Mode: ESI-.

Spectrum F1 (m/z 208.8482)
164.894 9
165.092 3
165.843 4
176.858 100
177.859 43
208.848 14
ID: Reads as inorganic or metal-containing ion. (p = 0.80). RT = 34.9 min Collision energy 21.5.

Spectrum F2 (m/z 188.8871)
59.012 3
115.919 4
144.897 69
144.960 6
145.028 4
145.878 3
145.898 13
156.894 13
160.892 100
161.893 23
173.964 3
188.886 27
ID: Reads as inorganic or metal-containing ion. (p = 0.80). RT = 34.9 min Collision energy 21.5.

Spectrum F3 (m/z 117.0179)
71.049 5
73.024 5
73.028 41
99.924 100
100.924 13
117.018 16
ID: Reads as inorganic or metal-containing ion. This scan alone may not settle the call. (p = 0.78) The spectrum may be mixed. RT = 34.9 min Collision energy 21.5.

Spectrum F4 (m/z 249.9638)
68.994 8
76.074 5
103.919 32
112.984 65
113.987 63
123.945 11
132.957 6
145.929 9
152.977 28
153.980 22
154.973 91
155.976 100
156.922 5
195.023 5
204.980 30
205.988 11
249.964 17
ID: Reads as inorganic or metal-containing ion. (p = 0.80) The spectrum may be mixed. RT = 34.9 min Collision energy 21.5.

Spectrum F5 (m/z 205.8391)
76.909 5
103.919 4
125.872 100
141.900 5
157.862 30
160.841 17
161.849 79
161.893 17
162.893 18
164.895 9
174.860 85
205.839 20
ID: Reads as inorganic or metal-containing ion. (p = 0.80). RT = 34.9 min Collision energy 21.5.

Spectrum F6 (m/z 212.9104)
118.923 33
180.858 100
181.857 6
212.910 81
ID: Reads as inorganic or metal-containing ion. (p = 0.80) The spectrum may be mixed. RT = 35.0 min Collision energy 21.5.

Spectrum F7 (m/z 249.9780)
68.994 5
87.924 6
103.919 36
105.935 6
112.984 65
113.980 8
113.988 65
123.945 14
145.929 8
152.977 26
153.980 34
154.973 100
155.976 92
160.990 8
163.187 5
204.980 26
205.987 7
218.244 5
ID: Reads as inorganic or metal-containing ion. (p = 0.80) The spectrum may be mixed. RT = 34.9 min Collision energy 21.5.

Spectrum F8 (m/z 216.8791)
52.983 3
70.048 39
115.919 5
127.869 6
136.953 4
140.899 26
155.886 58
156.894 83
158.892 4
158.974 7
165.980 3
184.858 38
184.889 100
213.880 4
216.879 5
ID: Reads as inorganic or metal-containing ion. (p = 0.80). RT = 34.9 min Collision energy 21.5.

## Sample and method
Source: Solanum lycopersicum
MS platform: Thermo Q Exactive Plus Orbitrap
Material: roots
Strain: Moneymaker
Extract: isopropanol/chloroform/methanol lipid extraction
Treatment: control (no waterlogging)
Method: C30 reversed phase, negative mode
This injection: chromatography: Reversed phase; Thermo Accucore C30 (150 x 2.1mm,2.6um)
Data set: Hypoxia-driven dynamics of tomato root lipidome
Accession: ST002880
